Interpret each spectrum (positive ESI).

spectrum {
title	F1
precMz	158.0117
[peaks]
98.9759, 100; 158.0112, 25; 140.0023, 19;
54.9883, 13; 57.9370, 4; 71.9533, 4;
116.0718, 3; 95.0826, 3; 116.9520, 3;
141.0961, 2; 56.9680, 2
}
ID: Reads as inorganic or metal-containing ion. Confidence 0.80. RT 6 s.

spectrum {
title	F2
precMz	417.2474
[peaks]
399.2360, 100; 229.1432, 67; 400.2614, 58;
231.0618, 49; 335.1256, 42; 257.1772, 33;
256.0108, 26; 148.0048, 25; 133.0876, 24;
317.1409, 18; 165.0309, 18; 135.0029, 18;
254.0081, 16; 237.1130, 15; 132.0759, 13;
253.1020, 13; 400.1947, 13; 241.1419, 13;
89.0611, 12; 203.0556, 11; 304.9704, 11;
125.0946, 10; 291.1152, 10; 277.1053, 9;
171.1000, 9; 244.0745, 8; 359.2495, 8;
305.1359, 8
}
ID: Composition C21H37O8+; not identified further. This ion alone may not settle the call. RT 21 s.

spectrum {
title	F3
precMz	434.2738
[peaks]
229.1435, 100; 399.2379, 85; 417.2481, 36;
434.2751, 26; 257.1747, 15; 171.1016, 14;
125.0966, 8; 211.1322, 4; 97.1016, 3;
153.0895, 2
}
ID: Precursor loses NH3 to 417.2481, H2O + NH3 to 399.2379. Ion C21H40NO8+, likely [M+NH4]+ of C21H36O8; structure open. Class: Fatty Acyls. Confidence 1.00. RT 22 s.
Possible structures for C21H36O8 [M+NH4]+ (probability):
  9-[2-(8-carboxyoctanoyloxy)propoxy]-9-oxononanoic acid, CC(COC(=O)CCCCCCCC(=O)O)OC(=O)CCCCCCCC(=O)O 7%
  CC(C)(COC(=O)CCCCCCCC(=O)O)COC(=O)CCCCCC(=O)O (in silico) 5%
  none of these 88%

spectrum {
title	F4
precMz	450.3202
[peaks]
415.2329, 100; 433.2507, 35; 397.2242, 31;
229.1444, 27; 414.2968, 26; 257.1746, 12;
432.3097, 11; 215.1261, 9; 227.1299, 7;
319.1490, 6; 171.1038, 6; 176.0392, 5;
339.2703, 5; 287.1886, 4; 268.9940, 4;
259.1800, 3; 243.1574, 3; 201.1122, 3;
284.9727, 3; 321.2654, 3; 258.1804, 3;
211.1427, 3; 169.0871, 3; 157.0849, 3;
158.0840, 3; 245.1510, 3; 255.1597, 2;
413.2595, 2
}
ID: Precursor loses H2O to 432.3097. Best ion formula, uncertain: C26H44NO5+. RT 22 s.

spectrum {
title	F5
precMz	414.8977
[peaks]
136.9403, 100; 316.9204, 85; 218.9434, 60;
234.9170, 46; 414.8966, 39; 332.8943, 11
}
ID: Reads as inorganic or metal-containing ion. Confidence 0.80. RT 24 s.

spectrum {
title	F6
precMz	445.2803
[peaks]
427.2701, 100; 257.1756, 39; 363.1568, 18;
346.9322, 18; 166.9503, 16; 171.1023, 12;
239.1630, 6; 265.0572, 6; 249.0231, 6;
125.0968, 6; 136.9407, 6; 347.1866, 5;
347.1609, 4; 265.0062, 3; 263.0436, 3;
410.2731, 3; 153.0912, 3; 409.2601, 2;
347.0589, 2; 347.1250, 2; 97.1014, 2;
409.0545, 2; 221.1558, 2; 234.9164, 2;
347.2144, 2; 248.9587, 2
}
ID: Precursor loses H2O to 427.2701. Low-mass fragments fit 171.1023 C9H15O3+, 125.0968 C8H13O+. Ranked ion formulas (unconfirmed): C23H41O8+ 0.71; C24H37N4O4+ 0.28. If right, neutral C23H40O8, [M+H]+. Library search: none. RT 24 s.

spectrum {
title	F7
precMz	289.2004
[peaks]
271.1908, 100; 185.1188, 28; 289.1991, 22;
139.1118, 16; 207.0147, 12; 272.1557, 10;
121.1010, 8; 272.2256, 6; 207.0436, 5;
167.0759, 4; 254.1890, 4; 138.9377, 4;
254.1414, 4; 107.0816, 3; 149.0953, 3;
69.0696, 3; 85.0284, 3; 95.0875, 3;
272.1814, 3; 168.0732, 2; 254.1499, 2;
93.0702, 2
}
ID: Precursor loses H2O to 271.1908. Ion C15H29O5+, likely [M+H]+ of C15H28O5; structure open. Confidence 0.80. RT 26 s.
Possible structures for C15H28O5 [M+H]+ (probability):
  10-(4-hydroxypentoxy)-10-oxodecanoic acid, CC(O)CCCOC(=O)CCCCCCCCC(=O)O 15%
  10-(5-hydroxypentoxy)-10-oxodecanoic acid, O=C(O)CCCCCCCCC(=O)OCCCCCO 5%
  neopentyl glycol sebacate, CC(C)(CO)COC(=O)CCCCCCCCC(=O)O 4%
  none of these 76%

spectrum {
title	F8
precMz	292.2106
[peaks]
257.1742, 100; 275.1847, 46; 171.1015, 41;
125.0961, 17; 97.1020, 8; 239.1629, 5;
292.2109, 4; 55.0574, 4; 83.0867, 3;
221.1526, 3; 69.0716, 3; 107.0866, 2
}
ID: Precursor loses NH3 to 275.1847, H2O + NH3 to 257.1742. [M+NH4]+ of C14H26O5; best candidate, uncertain: neopentyl glycol azelate, CC(C)(CO)COC(=O)CCCCCCCC(=O)O. Confidence 0.51. RT 26 s.
Possible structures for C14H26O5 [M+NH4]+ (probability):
  neopentyl glycol azelate, CC(C)(CO)COC(=O)CCCCCCCC(=O)O 51%
  9-(5-hydroxypentoxy)-9-oxononanoic acid, O=C(O)CCCCCCCC(=O)OCCCCCO 4%
  none of these 45%

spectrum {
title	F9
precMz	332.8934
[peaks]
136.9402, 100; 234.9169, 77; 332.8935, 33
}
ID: Reads as inorganic or metal-containing ion. A better scan would help confirm this. Confidence 0.78. RT 27 s.

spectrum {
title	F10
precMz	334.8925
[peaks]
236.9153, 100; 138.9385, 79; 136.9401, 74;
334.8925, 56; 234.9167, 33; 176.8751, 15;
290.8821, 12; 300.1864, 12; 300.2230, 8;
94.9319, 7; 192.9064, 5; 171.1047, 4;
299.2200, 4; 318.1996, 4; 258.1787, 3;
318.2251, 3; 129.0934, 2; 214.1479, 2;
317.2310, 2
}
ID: Reads as inorganic or metal-containing ion. Confidence 0.80. RT 27 s.

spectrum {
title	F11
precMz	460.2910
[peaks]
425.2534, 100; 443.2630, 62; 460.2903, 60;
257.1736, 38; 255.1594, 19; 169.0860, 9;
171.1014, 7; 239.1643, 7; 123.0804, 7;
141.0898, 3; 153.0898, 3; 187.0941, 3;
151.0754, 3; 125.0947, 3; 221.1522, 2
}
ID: Precursor loses H2O + NH3 to 425.2534. No formula scored well. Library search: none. RT 27 s.

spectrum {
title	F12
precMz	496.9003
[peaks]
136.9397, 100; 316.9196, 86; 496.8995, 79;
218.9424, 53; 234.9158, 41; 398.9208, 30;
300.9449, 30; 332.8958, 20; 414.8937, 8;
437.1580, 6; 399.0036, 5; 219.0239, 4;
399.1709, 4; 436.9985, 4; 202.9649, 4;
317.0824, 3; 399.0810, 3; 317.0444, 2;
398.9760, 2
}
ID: Reads as inorganic or metal-containing ion. Confidence 0.80. RT 27 s.

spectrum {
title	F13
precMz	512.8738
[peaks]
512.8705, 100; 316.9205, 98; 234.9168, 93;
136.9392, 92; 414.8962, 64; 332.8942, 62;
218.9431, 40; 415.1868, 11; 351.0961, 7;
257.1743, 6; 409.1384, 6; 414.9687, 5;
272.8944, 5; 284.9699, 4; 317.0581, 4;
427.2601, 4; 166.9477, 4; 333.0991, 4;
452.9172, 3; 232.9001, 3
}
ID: Reads as inorganic or metal-containing ion. Confidence 0.80. RT 27 s.

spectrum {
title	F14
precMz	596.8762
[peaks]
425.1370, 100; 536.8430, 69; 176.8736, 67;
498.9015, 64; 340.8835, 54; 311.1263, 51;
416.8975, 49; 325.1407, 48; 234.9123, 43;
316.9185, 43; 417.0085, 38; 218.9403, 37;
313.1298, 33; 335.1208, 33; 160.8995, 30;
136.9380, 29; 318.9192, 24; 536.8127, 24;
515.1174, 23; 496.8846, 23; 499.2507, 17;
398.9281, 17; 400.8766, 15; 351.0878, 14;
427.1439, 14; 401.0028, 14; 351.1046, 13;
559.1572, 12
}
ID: Reads as inorganic or metal-containing ion. A better scan would help confirm this. Confidence 0.78. RT 28 s.

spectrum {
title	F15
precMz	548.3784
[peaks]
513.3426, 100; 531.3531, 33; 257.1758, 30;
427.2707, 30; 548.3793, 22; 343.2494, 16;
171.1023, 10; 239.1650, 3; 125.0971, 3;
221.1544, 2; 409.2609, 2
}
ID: Precursor loses NH3 to 531.3531, H2O + NH3 to 513.3426. Ion C28H54NO9+, likely [M+NH4]+ of C28H50O9; structure open. Confidence 0.83. RT 30 s.

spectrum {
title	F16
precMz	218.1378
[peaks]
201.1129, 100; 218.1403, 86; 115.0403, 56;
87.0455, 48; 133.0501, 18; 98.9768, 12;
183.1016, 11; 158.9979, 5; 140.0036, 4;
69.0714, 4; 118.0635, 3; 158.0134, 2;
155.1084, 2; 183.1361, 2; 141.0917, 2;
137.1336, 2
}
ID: Precursor loses NH3 to 201.1129, H2O + NH3 to 183.1016. No formula scored well. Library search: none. RT 31 s.

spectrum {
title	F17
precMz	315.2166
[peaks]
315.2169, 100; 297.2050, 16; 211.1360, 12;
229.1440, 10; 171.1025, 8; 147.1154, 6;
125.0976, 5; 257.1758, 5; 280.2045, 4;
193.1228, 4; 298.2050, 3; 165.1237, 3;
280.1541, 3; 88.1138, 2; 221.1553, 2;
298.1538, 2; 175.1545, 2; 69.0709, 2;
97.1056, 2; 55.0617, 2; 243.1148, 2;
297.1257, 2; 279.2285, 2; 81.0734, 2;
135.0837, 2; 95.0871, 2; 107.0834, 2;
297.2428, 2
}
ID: Best ion formula, uncertain: C17H31O5+. This spectrum alone may not be enough to confirm it. RT 31 s.

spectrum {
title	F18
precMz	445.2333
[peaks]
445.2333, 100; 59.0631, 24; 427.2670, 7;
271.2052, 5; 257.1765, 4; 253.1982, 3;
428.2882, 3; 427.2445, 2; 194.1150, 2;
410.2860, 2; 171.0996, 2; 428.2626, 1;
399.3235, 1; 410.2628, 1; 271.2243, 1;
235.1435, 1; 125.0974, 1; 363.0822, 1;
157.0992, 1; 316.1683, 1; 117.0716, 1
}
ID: Best ion formula, uncertain: C24H33N2O6+. This ion alone may not settle the call. RT 34 s.

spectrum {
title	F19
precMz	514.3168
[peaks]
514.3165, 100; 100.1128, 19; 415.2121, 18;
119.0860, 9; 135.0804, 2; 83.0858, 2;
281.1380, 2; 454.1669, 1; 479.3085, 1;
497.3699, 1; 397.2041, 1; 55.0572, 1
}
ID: Low-mass fragments fit 119.0860 C9H11+, 100.1128 C6H14N+, 83.0858 C6H11+. Ranked ion formulas (unconfirmed): C30H44NO6+ 0.78. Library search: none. RT 35 s.

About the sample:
Species: Homo sapiens
Study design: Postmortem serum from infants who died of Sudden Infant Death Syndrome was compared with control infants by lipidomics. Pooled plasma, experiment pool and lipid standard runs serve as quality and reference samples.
Material: postmortem serum
Clinical group: Sudden Infant Death Syndrome
Method: positive mode
Dataset: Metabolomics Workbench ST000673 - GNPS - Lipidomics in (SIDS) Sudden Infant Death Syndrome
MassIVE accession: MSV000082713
